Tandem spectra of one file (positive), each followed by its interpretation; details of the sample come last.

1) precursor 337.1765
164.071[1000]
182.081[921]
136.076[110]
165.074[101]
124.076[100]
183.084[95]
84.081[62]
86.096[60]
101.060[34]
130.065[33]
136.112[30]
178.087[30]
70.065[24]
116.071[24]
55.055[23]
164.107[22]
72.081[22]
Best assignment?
Ion C17H25N2O5+, likely [M+H]+ of C17H24N2O5; structure open. A better scan would help confirm this. Eluted at 160 s.
Peak formulas, by exact mass: 182.081 C9H12NO3+ | 164.071 C9H10NO2+ | 136.076 C8H10NO+ | 124.076 C7H10NO+ | 86.096 C5H12N+ | 84.081 C5H10N+

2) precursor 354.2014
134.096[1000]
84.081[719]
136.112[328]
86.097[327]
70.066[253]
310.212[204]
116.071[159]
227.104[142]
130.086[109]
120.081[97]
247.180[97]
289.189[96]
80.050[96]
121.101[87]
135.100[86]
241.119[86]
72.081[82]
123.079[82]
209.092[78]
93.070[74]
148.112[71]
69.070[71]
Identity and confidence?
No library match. Candidate ion formulas, none certain: C17H28N3O5+ (score 0.80, explains 95%). The first would be C17H27N3O5 as [M+H]+. Under C17H28N3O5+: fragment formulas: 310.212 C16H28N3O3+, 247.180 C15H23N2O+, 241.119 C11H17N2O4+, 209.092 C10H13N2O3+, 148.112 C10H14N+, 136.112 C9H14N+, 134.096 C9H12N+, 121.101 C9H13+, 120.081 C8H10N+, 116.071 C5H10NO2+, 93.070 C7H9+, 86.097 C5H12N+, 84.081 C5H10N+, 80.050 C5H6N+, 72.081 C4H10N+, 70.066 C4H8N+, 69.070 C5H9+. Precursor loses CO2 to 310.212. Eluted at 160 s.

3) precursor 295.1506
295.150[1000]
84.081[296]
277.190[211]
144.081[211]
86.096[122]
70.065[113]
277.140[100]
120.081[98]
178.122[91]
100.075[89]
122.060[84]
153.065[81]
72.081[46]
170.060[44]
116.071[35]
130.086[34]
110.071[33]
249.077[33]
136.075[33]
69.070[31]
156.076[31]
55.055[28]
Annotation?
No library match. Formula: undetermined. Precursor loses H2O to 277.140. Low-mass fragments fit 156.076 C6H10N3O2+, 116.071 C5H10NO2+, 86.096 C5H12N+, 84.081 C5H10N+, 72.081 C4H10N+, 70.065 C4H8N+, 69.070 C5H9+, 55.055 C4H7+. Often a marker: 86.096 (leucine or isoleucine immonium), 84.081 (lysine or pipecolate immonium), 70.065 (proline immonium); isomers are possible. Eluted at 161 s.

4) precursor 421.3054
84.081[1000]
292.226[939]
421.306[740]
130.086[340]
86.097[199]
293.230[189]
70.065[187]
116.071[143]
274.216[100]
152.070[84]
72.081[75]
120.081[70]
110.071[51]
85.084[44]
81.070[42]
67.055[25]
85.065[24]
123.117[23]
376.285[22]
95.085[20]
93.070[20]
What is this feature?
Ion formula probably C24H41N2O4+. A better scan would help confirm this. Eluted at 162 s.
Peak formulas, by exact mass: 421.306 C24H41N2O4+ (precursor) | 292.226 C18H30NO2+ | 274.216 C18H28NO+ | 152.070 C8H10NO2+ | 120.081 C8H10N+ | 116.071 C5H10NO2+ | 86.097 C5H12N+ | 84.081 C5H10N+ | 81.070 C6H9+ | 72.081 C4H10N+ | 70.065 C4H8N+

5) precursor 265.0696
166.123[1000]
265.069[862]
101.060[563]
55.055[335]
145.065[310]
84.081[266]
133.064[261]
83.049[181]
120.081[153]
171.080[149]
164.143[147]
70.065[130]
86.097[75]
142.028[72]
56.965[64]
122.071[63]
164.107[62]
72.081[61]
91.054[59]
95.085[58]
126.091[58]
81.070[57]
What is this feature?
Ion formula probably C12H10N4NaO2+. This ion alone may not settle the call. Eluted at 162 s.

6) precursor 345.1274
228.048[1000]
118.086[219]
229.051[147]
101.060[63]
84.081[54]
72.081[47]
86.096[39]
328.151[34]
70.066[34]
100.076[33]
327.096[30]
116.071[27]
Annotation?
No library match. Formula: undetermined. Low-mass fragments fit 118.086 C5H12NO2+, 84.081 C5H10N+. Eluted at 162 s.

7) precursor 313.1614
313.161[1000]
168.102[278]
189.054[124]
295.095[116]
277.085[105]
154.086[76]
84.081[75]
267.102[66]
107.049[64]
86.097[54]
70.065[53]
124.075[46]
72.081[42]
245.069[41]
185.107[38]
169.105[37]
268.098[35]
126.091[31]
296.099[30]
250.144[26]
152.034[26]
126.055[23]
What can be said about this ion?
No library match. Formula: undetermined. Low-mass fragments fit 86.097 C5H12N+, 84.081 C5H10N+, 72.081 C4H10N+, 70.065 C4H8N+. Often a marker: 86.097 (leucine or isoleucine immonium), 84.081 (lysine or pipecolate immonium), 70.065 (proline immonium); isomers are possible. Eluted at 162 s.

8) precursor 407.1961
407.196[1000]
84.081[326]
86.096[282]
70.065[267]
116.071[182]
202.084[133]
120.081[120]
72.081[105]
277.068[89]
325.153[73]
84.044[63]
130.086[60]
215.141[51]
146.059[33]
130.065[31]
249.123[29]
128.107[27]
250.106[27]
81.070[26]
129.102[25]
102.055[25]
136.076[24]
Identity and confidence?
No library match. Formula: undetermined. Low-mass fragments fit 130.065 C9H8N+, 120.081 C8H10N+, 116.071 C5H10NO2+, 102.055 C4H8NO2+, 86.096 C5H12N+, 84.081 C5H10N+, 84.044 C4H6NO+, 81.070 C6H9+, 72.081 C4H10N+, 70.065 C4H8N+. Often a marker: 120.081 (phenylalanine immonium), 86.096 (leucine or isoleucine immonium), 84.081 (lysine or pipecolate immonium); isomers are possible. Eluted at 163 s.

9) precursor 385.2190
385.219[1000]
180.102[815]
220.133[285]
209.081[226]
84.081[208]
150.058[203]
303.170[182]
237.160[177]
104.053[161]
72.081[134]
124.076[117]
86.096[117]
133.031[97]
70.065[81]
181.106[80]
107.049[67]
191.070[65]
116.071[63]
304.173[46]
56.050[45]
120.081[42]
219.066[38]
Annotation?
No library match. Formula: undetermined. Low-mass fragments fit 120.081 C8H10N+, 116.071 C5H10NO2+, 86.096 C5H12N+, 84.081 C5H10N+, 72.081 C4H10N+, 70.065 C4H8N+, 56.050 C3H6N+. Often a marker: 84.081 (lysine or pipecolate immonium); isomers are possible. Eluted at 163 s.

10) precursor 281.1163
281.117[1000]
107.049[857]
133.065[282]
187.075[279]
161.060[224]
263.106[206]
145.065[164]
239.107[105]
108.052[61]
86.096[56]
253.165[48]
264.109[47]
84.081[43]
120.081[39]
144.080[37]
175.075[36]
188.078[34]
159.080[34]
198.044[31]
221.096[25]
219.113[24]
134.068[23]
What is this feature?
Ion formula C18H17O3+; adduct and structure open. Eluted at 164 s.
Peak formulas, by exact mass: 281.117 C18H17O3+ (precursor) | 263.106 C18H15O2+ | 239.107 C16H15O2+ | 187.075 C12H11O2+ | 175.075 C11H11O2+ | 161.060 C10H9O2+ | 145.065 C10H9O+ | 133.065 C9H9O+ | 107.049 C7H7O+
Structure candidates, most likely first: Enterolactone, O=C1OCC(Cc2cccc(O)c2)C1Cc1cccc(O)c1 as [M+H-H2O]+ 24% | O=CC(=Cc1ccc(O)cc1)CC=Cc1ccc(O)cc1 as [M+H]+ 9% | not listed 67%

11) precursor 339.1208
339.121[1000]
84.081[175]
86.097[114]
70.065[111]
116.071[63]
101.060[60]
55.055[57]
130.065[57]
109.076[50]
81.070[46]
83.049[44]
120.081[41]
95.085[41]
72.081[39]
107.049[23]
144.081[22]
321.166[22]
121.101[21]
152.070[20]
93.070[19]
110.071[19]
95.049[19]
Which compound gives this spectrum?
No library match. Candidate ion formulas, none certain: C12H23N2O7S+ (score 0.08, explains 93%). Low-mass fragments fit 144.081 C10H10N+, 130.065 C9H8N+, 121.101 C9H13+, 120.081 C8H10N+, 116.071 C5H10NO2+, 109.076 C6H9N2+, 95.085 C7H11+, 93.070 C7H9+, 86.097 C5H12N+, 84.081 C5H10N+, 81.070 C6H9+, 72.081 C4H10N+, 70.065 C4H8N+, 55.055 C4H7+. Often a marker: 130.065 (indole methylene), 120.081 (phenylalanine immonium), 86.097 (leucine or isoleucine immonium); isomers are possible. Eluted at 164 s.

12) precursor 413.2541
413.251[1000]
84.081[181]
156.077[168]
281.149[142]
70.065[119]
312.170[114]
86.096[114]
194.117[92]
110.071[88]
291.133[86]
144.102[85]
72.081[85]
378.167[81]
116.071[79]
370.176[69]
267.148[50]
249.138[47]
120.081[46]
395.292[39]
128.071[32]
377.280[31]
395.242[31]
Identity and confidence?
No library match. Formula: undetermined. Low-mass fragments fit 120.081 C8H10N+, 116.071 C5H10NO2+, 86.096 C5H12N+, 84.081 C5H10N+, 72.081 C4H10N+, 70.065 C4H8N+. Often a marker: 120.081 (phenylalanine immonium), 86.096 (leucine or isoleucine immonium), 84.081 (lysine or pipecolate immonium); isomers are possible. Eluted at 164 s.

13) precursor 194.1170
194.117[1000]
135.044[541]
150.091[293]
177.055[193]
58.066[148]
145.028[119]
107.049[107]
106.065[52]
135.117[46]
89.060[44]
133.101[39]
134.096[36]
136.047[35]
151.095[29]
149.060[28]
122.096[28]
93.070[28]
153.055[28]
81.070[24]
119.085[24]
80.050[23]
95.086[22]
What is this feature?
Ion formula probably C11H16NO2+. Eluted at 164 s.
Peak formulas, by exact mass: 194.117 C11H16NO2+ (precursor) | 150.091 C9H12NO+ | 149.060 C9H9O2+ | 135.117 C10H15+ | 135.044 C8H7O2+ | 134.096 C9H12N+ | 133.101 C10H13+ | 122.096 C8H12N+ | 119.085 C9H11+ | 107.049 C7H7O+ | 106.065 C7H8N+ | 95.086 C7H11+ | 93.070 C7H9+ | 81.070 C6H9+ | 80.050 C5H6N+ | 58.066 C3H8N+
Structure candidates for C11H16NO2 [M]+, most likely first: (4-carboxyphenyl)methyl-trimethylazanium, C[N+](C)(C)Cc1ccc(C(=O)O)cc1 16% | not listed 84%

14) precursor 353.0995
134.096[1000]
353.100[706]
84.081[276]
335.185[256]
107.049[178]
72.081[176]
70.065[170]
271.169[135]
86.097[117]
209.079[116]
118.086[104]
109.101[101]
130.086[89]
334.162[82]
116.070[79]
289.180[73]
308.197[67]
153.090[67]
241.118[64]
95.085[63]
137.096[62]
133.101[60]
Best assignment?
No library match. Formula: undetermined. Low-mass fragments fit 134.096 C9H12N+, 133.101 C10H13+, 118.086 C5H12NO2+, 116.070 C5H10NO2+, 109.101 C8H13+, 95.085 C7H11+, 86.097 C5H12N+, 84.081 C5H10N+, 72.081 C4H10N+, 70.065 C4H8N+. Often a marker: 84.081 (lysine or pipecolate immonium), 70.065 (proline immonium); isomers are possible. Eluted at 165 s.

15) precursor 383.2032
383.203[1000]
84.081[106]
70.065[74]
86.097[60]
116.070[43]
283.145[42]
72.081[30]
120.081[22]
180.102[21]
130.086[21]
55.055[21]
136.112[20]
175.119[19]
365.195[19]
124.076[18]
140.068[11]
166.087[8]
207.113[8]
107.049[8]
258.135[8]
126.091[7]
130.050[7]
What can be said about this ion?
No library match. Formula: undetermined. Precursor loses H2O to 365.195. Low-mass fragments fit 136.112 C9H14N+, 130.050 C5H8NO3+, 124.076 C7H10NO+, 120.081 C8H10N+, 116.070 C5H10NO2+, 86.097 C5H12N+, 84.081 C5H10N+, 72.081 C4H10N+, 70.065 C4H8N+, 55.055 C4H7+. Often a marker: 120.081 (phenylalanine immonium), 86.097 (leucine or isoleucine immonium), 84.081 (lysine or pipecolate immonium); isomers are possible. Eluted at 165 s.

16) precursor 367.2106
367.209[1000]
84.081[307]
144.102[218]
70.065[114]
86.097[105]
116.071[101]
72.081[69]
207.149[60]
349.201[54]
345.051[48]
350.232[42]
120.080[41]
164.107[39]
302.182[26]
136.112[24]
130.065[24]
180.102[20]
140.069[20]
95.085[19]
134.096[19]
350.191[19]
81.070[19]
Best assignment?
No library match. Formula: undetermined. Precursor loses H2O to 349.201. Low-mass fragments fit 136.112 C9H14N+, 134.096 C9H12N+, 130.065 C9H8N+, 120.080 C8H10N+, 116.071 C5H10NO2+, 95.085 C7H11+, 86.097 C5H12N+, 84.081 C5H10N+, 81.070 C6H9+, 72.081 C4H10N+, 70.065 C4H8N+. Often a marker: 86.097 (leucine or isoleucine immonium), 84.081 (lysine or pipecolate immonium), 70.065 (proline immonium); isomers are possible. Eluted at 165 s.

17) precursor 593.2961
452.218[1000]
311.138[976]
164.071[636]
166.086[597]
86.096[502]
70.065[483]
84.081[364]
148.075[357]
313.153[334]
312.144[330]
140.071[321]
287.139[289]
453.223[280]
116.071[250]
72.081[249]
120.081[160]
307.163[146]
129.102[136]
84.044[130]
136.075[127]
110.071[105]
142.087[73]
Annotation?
Ion C32H41N4O7+, likely [M+H]+ of C32H40N4O7; structure open. Likely class: Tetrapyrroles and derivatives. Eluted at 165 s.
Peak formulas, by exact mass: 452.218 C25H30N3O5+ | 313.153 C18H21N2O3+ | 311.138 C18H19N2O3+ | 307.163 C16H23N2O4+ | 287.139 C16H19N2O3+ | 166.086 C9H12NO2+ | 164.071 C9H10NO2+ | 148.075 C9H10NO+ | 142.087 C7H12NO2+ | 140.071 C7H10NO2+ | 136.075 C8H10NO+ | 129.102 C6H13N2O+ | 120.081 C8H10N+ | 116.071 C5H10NO2+ | 110.071 C5H8N3+ | 86.096 C5H12N+ | 84.081 C5H10N+ | 84.044 C4H6NO+ | 72.081 C4H10N+ | 70.065 C4H8N+

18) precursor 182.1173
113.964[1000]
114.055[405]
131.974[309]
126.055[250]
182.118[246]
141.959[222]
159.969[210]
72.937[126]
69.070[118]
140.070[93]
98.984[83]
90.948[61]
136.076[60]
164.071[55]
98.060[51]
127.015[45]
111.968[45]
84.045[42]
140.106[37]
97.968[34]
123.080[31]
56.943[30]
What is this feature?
Ion formula probably C10H16NO2+. A better scan would help confirm this. Some main peaks are unassigned, so the spectrum may be mixed. Eluted at 166 s.

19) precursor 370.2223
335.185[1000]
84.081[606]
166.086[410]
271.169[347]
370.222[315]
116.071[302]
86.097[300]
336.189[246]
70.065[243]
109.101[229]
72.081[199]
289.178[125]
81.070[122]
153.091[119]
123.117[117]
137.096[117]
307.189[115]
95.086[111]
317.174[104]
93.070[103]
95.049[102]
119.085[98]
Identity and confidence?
Ion formula probably C19H32NO6+. A better scan would help confirm this. Eluted at 166 s.
Peak formulas, by exact mass: 370.222 C19H32NO6+ (precursor) | 335.185 C19H27O5+ | 317.174 C19H25O4+ | 307.189 C18H27O4+ | 289.178 C18H25O3+ | 271.169 C18H23O2+ | 166.086 C9H12NO2+ | 153.091 C9H13O2+ | 137.096 C9H13O+ | 123.117 C9H15+ | 119.085 C9H11+ | 109.101 C8H13+ | 95.086 C7H11+ | 95.049 C6H7O+ | 93.070 C7H9+ | 81.070 C6H9+

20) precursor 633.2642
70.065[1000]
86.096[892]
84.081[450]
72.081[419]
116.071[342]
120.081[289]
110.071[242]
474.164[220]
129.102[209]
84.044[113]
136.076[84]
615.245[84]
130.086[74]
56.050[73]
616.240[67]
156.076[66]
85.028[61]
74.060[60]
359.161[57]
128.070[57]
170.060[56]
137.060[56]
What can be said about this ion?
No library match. Candidate ion formulas, none certain: C23H45N4O14S+ (score 0.09, explains 97%). Low-mass fragments fit 136.076 C8H10NO+, 120.081 C8H10N+, 116.071 C5H10NO2+, 86.096 C5H12N+, 85.028 C4H5O2+, 84.081 C5H10N+, 84.044 C4H6NO+, 74.060 C3H8NO+, 72.081 C4H10N+, 70.065 C4H8N+, 56.050 C3H6N+. Often a marker: 120.081 (phenylalanine immonium), 86.096 (leucine or isoleucine immonium), 84.081 (lysine or pipecolate immonium); isomers are possible. Eluted at 167 s.

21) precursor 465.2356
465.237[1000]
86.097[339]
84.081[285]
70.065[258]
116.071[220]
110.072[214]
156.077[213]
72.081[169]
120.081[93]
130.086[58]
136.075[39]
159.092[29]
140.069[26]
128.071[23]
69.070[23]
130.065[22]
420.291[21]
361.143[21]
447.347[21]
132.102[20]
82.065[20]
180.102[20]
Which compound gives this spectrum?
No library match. Formula: undetermined. Low-mass fragments fit 159.092 C10H11N2+, 130.065 C9H8N+, 128.071 C6H10NO2+, 120.081 C8H10N+, 116.071 C5H10NO2+, 86.097 C5H12N+, 84.081 C5H10N+, 82.065 C5H8N+, 72.081 C4H10N+, 70.065 C4H8N+, 69.070 C5H9+. Often a marker: 120.081 (phenylalanine immonium), 86.097 (leucine or isoleucine immonium), 84.081 (lysine or pipecolate immonium); isomers are possible. Eluted at 167 s.

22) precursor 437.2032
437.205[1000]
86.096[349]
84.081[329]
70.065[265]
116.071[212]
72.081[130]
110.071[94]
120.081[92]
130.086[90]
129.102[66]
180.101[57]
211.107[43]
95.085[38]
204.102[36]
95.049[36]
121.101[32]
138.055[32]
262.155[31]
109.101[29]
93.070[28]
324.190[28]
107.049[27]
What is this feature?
Ion C23H30N2NaO5+, likely [M+Na]+ of C23H30N2O5; structure open. This ion alone may not settle the call. Eluted at 167 s.
Peak formulas, by exact mass: 437.205 C23H30N2NaO5+ (precursor) | 262.155 C17H21NNa+ | 211.107 C10H15N2O3+ | 204.102 C12H14NO2+ | 180.101 C10H14NO2+ | 138.055 C7H8NO2+ | 129.102 C6H13N2O+ | 121.101 C9H13+ | 120.081 C8H10N+ | 116.071 C5H10NO2+ | 109.101 C8H13+ | 107.049 C7H7O+ | 95.085 C7H11+ | 95.049 C6H7O+ | 93.070 C7H9+ | 86.096 C5H12N+ | 84.081 C5H10N+ | 72.081 C4H10N+ | 70.065 C4H8N+

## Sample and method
Species: Mus musculus
Acquired on: Q Exactive
This injection: material: feces; strain: C57BL/6N; method: C18 UHPLC, Q Exactive, positive mode
Dataset: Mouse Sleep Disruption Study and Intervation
